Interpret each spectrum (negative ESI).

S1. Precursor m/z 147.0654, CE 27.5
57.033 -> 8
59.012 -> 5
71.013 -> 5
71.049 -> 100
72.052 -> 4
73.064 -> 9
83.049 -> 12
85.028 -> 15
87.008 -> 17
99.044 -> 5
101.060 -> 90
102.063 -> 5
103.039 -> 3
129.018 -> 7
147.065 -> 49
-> Mass differences fit CH2O2 to 101.060, CH2O2 + H2O to 83.049.

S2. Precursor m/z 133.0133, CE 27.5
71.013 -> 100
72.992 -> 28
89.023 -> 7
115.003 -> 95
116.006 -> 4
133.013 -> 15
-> Mass differences fit H2O to 115.003, C2H4O2 to 72.992.

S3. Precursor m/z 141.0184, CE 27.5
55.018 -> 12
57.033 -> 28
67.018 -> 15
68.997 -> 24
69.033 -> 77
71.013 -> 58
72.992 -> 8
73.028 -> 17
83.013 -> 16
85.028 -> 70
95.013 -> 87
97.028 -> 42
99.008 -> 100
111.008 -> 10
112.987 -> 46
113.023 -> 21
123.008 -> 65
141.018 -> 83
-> Mass differences fit H2O to 123.008, C2H4 to 112.987, C2H2O to 99.008, CH2O2 to 95.013.

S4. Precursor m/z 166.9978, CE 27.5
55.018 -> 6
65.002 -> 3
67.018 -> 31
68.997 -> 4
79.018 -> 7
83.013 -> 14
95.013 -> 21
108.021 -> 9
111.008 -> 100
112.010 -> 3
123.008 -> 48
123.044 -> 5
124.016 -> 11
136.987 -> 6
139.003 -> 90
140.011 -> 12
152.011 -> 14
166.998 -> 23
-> Mass differences fit CO to 139.003, CO2 to 123.008.

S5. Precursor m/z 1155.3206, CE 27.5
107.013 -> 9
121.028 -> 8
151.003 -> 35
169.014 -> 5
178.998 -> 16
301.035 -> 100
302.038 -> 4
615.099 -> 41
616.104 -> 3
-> Tentative composition C54H59O28-. Estimated probability 0.73.

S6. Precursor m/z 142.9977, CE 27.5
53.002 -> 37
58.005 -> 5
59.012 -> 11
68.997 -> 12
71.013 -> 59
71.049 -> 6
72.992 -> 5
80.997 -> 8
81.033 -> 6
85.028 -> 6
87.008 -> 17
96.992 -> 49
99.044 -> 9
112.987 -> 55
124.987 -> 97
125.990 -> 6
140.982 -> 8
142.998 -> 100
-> Mass differences fit H2O to 124.987, CH2O to 112.987, CH2O2 to 96.992, C2H2O3 to 68.997.

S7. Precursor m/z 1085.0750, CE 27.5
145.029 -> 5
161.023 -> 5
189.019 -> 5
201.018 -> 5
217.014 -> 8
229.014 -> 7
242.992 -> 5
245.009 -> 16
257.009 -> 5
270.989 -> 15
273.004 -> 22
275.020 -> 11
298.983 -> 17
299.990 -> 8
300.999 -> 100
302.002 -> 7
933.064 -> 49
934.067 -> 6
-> Fragment formulas: 933.064 C41H25O26-, 275.020 C13H7O7-, 145.029 C9H5O2-. Tentatively O=C(OC1C(OC(=O)c2cc(O)c(O)c(O)c2Oc2c(O)cc3c(=O)oc4c(O)c(O)cc5c(=O)oc2c3c45)C(O)OC2COC(=O)c3cc(O)c(O)c(O)c3-c3c(cc(O)c(O)c3O)C(=O)OC21)c1cc(O)c(O)c(O)c1 or a related isomer (C48H30O30, [M-H]-). Class: Tannins. Estimated probability 0.51.
Possible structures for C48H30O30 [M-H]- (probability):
  Cornussin B, O=C(OC1C(OC(=O)c2cc(O)c(O)c(O)c2Oc2cc3c(O)oc4c(O)c(=O)cc5oc(O)c(c2=O)c3c54)C(O)OC2COC(=O)c3cc(O)c(O)c(O)c3-c3c(cc(O)c(O)c3O)C(=O)OC21)c1cc(O)c(O)c(O)c1, p=6%
  O=C(OC1C(OC(=O)c2cc(O)c(O)c(O)c2Oc2cc3c(=O)oc4c(O)c(O)cc5c(=O)oc(c2O)c3c45)C(O)OC2COC(=O)c3cc(O)c(O)c(O)c3-c3c(cc(O)c(O)c3O)C(=O)OC21)c1cc(O)c(O)c(O)c1, p=4%
  O=C(OC1C(OC(=O)c2cc(O)c(O)c(O)c2Oc2c(O)cc3c(=O)oc4c(O)c(O)cc5c(=O)oc2c3c45)C(O)OC2COC(=O)c3cc(O)c(O)c(O)c3-c3c(cc(O)c(O)c3O)C(=O)OC21)c1cc(O)c(O)c(O)c1, p=4%
  O=CC(OC(=O)c1cc(O)c(O)c(O)c1Oc1cc2c(=O)oc3c(O)c(O)cc4c(=O)oc(c1O)c2c34)C(OC(=O)c1cc(O)c(O)c(O)c1)C1OC(=O)c2cc(O)c(O)c(O)c2-c2c(cc(O)c(O)c2O)C(=O)OCC1O, p=4%
  O=C(Oc1c(O)c(O)c2c3c1C(O)C(OC3=O)C1OC(=O)c3c(c(O)c(O)c(O)c3-2)-c2c(cc(O)c(O)c2O)C(=O)OC2COC(=O)c3cc(O)c(O)c(O)c3-c3c(cc(O)c(O)c3O)C(=O)OC21)c1cc(O)c(O)c(O)c1, p=3%
  none of these, p=79%

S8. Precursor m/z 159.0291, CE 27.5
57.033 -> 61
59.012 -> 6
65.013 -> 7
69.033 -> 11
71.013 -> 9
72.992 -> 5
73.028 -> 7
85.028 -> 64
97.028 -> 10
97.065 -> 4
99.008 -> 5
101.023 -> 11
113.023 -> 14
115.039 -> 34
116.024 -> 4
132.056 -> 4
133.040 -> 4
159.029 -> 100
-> Mass differences fit CO2 to 115.039, CH2O2 to 113.023, C2H2O3 to 85.028, C3H2O3 to 73.028.

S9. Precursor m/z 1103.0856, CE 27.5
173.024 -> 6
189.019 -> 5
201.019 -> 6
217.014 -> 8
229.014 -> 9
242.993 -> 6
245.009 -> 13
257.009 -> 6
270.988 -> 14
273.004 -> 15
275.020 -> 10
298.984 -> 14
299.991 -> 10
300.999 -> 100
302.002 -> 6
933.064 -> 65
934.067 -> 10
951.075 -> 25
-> Tentatively O=C(OC1OC2COC(=O)c3cc(O)c(O)c(O)c3-c3c(cc(O)c(O)c3O)C(=O)OC2C2OC(=O)c3cc(O)c(O)c(O)c3-c3c(cc(O)c(O)c3O)C(=O)OC12)c1cc(O)c(O)c(Oc2c(C(=O)O)cc(O)c(O)c2O)c1 or a related isomer (C48H32O31, [M-H]-). Class: Tannins. Estimated probability 0.52.

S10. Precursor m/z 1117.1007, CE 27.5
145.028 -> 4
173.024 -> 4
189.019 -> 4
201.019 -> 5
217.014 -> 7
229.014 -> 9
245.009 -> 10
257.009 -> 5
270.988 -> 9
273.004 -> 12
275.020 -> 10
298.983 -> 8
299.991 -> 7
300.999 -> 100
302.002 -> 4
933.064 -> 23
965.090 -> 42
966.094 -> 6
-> Fragment formulas: 965.090 C42H29O27-, 933.064 C41H25O26-, 275.020 C13H7O7-. Tentatively COC(=O)c1cc(O)c(O)c(O)c1Oc1c(O)cc2c(c1O)-c1c(cc(O)c(O)c1O)C(=O)OC1C(COC2=O)OC(OC(=O)c2cc(O)c(O)c(O)c2)C2OC(=O)c3cc(O)c(O)c(O)c3-c3c(cc(O)c(O)c3O)C(=O)OC12 or a related isomer (C49H34O31, [M-H]-). Estimated probability 0.51.

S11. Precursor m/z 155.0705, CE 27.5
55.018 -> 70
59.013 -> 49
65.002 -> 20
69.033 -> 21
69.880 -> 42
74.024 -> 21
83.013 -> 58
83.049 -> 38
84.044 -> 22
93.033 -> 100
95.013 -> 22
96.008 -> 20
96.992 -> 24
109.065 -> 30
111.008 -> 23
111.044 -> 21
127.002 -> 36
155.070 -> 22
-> Mass differences fit CH2O2 to 109.065.

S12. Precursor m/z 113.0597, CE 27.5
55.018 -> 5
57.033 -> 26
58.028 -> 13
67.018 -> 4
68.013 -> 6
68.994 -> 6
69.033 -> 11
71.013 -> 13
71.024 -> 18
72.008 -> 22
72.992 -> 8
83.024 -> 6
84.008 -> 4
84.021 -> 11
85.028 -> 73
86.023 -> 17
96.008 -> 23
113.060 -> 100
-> Mass differences fit C2H4 to 85.028, C3H6 to 71.013.

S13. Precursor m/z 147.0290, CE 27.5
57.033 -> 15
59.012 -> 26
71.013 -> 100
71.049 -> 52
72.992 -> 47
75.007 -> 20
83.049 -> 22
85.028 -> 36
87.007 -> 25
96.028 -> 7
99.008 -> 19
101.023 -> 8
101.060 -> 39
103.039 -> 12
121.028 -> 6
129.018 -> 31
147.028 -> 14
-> Mass differences fit H2O to 129.018, CO2 to 103.039, C2H4O2 to 87.007.

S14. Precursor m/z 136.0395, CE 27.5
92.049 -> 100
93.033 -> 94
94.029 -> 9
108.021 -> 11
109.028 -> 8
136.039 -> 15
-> Mass differences fit HNCO to 93.033, CO2 to 92.049. Small ions: 108.021 C4H2N3O-.

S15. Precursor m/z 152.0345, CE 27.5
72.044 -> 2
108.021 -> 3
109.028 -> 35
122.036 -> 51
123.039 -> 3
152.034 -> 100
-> Mass differences fit HNCO to 109.028. Small ions: 122.036 C5H4N3O-, 108.021 C4H2N3O-.

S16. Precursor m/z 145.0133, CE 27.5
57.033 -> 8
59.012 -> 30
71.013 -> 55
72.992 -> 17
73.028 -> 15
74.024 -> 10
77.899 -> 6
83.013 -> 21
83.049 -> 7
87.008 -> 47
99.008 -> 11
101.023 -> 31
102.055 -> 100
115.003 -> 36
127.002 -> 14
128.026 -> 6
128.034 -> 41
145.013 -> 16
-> Mass differences fit CH2O to 115.003, CO2 to 101.023, C2H2O3 to 71.013, C3H2O3 to 59.012.

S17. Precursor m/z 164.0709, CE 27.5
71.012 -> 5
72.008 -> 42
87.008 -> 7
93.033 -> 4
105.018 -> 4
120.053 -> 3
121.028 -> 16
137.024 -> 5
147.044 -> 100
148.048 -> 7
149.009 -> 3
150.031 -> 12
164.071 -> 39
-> Mass differences fit NH3 to 147.044.

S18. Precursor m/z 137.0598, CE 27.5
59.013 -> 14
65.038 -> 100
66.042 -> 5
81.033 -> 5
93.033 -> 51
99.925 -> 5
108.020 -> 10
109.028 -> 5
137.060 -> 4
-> Mass differences fit C6H6 to 59.013. Small ions: 108.020 C4H2N3O-.

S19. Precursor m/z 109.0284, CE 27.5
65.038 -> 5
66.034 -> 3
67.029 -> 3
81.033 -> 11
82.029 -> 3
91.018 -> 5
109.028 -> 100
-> Mass differences fit H2O to 91.018, CO to 81.033, CO2 to 65.038.

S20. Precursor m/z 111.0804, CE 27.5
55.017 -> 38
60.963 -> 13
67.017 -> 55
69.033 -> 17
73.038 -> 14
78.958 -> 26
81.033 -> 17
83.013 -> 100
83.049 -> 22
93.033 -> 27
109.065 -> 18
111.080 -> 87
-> Mass differences fit C2H4 to 83.049, C3H6 to 69.033, C4H8 to 55.017.

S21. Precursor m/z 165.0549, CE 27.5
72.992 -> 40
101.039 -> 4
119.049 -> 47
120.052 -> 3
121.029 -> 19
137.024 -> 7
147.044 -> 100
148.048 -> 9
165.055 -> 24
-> Mass differences fit H2O to 147.044, CH2O2 to 119.049.

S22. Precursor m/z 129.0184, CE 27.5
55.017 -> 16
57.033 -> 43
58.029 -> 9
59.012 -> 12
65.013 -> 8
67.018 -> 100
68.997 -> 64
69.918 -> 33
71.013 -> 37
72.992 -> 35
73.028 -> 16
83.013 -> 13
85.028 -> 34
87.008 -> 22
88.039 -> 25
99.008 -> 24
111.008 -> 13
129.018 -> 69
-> Mass differences fit CH2O to 99.008, C2H2O to 87.008, CO2 to 85.028, C2H4O2 to 68.997.

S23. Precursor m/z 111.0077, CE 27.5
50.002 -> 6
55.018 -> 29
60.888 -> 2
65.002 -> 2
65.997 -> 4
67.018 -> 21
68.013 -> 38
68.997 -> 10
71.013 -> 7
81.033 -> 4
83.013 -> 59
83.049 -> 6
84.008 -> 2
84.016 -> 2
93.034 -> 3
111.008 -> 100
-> Mass differences fit CO to 83.013, C2H2O to 68.997, CO2 to 67.018.

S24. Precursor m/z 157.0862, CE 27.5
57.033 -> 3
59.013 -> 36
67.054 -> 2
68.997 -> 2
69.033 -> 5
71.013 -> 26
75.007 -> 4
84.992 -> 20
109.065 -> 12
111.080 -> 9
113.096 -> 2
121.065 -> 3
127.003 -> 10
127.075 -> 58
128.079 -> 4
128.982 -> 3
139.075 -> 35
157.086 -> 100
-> Mass differences fit H2O to 139.075, CH2O to 127.075, CH2O2 to 111.080.

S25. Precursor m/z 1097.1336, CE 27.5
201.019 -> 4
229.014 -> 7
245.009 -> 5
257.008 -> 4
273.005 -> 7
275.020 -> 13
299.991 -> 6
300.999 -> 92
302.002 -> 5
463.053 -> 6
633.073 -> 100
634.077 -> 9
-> Fragment formulas: 633.073 C27H21O18-, 463.053 C20H15O13-, 275.020 C13H7O7-. Tentatively CC12c3c4cc(O)c(O)c3OC3(O)C5(O)CC1(C(=O)OC1C6COC(=O)c7cc(O)c(O)c(O)c7-c7c(cc(O)c(O)c7O)C(=O)OC1C(OC4=O)C(OC(=O)c1cc(O)c(O)c(O)c1)O6)C(OC32O)C1(OCC(O)C1O)O5 or a related isomer (C47H38O31, [M-H]-). Class: Tannins. Estimated probability 0.51.
Possible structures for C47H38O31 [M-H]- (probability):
  CC12c3c4cc(O)c(O)c3OC3(O)C5(O)CC1(C(=O)OC1C6COC(=O)c7cc(O)c(O)c(O)c7-c7c(cc(O)c(O)c7O)C(=O)OC1C(OC4=O)C(OC(=O)c1cc(O)c(O)c(O)c1)O6)C(OC32O)C1(OCC(O)C1O)O5, p=32%
  none of these, p=68%

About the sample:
Species named by the depositors: Triadica sebifera
Mass spectrometer: Q Exactive
Study: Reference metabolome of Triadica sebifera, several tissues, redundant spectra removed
